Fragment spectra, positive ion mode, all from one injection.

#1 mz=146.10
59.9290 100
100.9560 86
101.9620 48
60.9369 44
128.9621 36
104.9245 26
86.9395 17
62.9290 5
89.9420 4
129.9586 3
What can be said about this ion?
Reads as inorganic or metal-containing ion. Confidence 0.80. tR 18.7 min.

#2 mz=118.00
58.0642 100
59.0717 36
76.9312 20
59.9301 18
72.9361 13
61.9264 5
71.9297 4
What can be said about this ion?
Reads as inorganic or metal-containing ion. A better scan would help confirm this. Confidence 0.78. tR 18.7 min.

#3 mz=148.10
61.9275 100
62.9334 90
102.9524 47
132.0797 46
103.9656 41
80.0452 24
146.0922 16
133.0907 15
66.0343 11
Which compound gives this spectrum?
Reads as inorganic or metal-containing ion. Confidence 0.80. tR 18.7 min.

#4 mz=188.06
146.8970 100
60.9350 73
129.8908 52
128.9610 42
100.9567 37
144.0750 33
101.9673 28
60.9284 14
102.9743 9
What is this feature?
Reads as inorganic or metal-containing ion. A better scan would help confirm this. Confidence 0.78. tR 18.7 min.

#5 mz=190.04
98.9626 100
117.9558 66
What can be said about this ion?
Reads as inorganic or metal-containing ion. A better scan would help confirm this. Confidence 0.78. tR 18.7 min.

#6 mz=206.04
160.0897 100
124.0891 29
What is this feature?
Reads as inorganic or metal-containing ion. A better scan would help confirm this. Confidence 0.78. tR 18.7 min.

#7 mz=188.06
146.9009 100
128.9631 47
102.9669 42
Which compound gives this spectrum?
Reads as inorganic or metal-containing ion. A better scan would help confirm this. Confidence 0.78. tR 18.8 min.

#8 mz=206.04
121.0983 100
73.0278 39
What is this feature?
Reads as inorganic or metal-containing ion. A better scan would help confirm this. Confidence 0.78. tR 18.8 min.

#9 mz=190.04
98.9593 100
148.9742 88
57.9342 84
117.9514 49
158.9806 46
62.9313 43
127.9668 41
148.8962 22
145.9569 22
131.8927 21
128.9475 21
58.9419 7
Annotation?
Reads as inorganic or metal-containing ion. Confidence 0.80. tR 18.8 min.

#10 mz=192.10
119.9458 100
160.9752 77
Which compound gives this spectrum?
Reads as inorganic or metal-containing ion. A better scan would help confirm this. Confidence 0.78. tR 18.8 min.

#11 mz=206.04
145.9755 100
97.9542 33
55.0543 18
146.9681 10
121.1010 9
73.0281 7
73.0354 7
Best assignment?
Reads as inorganic or metal-containing ion. A better scan would help confirm this. Confidence 0.78. tR 18.9 min.

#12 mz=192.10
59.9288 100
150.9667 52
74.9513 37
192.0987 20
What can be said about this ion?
Reads as inorganic or metal-containing ion. A better scan would help confirm this. Confidence 0.78. tR 18.9 min.

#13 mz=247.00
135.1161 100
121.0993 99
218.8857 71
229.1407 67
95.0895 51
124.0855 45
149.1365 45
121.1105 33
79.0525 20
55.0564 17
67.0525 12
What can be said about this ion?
Reads as inorganic or metal-containing ion. A better scan would help confirm this. Confidence 0.78. tR 18.9 min.

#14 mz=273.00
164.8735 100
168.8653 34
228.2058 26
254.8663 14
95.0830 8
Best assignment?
Reads as inorganic or metal-containing ion. A better scan would help confirm this. Confidence 0.78. tR 18.9 min.

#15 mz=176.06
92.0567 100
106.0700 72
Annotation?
Reads as inorganic or metal-containing ion. A better scan would help confirm this. Confidence 0.78. tR 18.9 min.

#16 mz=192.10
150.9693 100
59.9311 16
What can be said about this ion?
Reads as inorganic or metal-containing ion. A better scan would help confirm this. Confidence 0.78. tR 18.9 min.

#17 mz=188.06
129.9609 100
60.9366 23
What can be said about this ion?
Reads as inorganic or metal-containing ion. A better scan would help confirm this. Confidence 0.78. tR 19.0 min.

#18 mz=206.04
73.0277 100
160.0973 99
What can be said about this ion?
Reads as inorganic or metal-containing ion. A better scan would help confirm this. Confidence 0.78. tR 19.0 min.

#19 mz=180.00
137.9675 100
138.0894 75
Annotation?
Reads as inorganic or metal-containing ion. A better scan would help confirm this. Confidence 0.78. tR 19.1 min.

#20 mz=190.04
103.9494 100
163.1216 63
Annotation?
Reads as inorganic or metal-containing ion. A better scan would help confirm this. Confidence 0.78. tR 19.1 min.

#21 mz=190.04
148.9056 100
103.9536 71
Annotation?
Reads as inorganic or metal-containing ion. A better scan would help confirm this. Confidence 0.78. tR 19.1 min.

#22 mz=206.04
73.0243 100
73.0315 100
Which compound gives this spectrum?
Reads as inorganic or metal-containing ion. A better scan would help confirm this. Confidence 0.78. tR 19.1 min.

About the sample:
Species: Mus musculus
MS platform: ABI Sciex 5600 TripleTOF
Preparation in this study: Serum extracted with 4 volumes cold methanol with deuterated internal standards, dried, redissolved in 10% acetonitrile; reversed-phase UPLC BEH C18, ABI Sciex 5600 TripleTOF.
Genotype: wild type
Treatment: none (chow diet)
Material: serum
Sample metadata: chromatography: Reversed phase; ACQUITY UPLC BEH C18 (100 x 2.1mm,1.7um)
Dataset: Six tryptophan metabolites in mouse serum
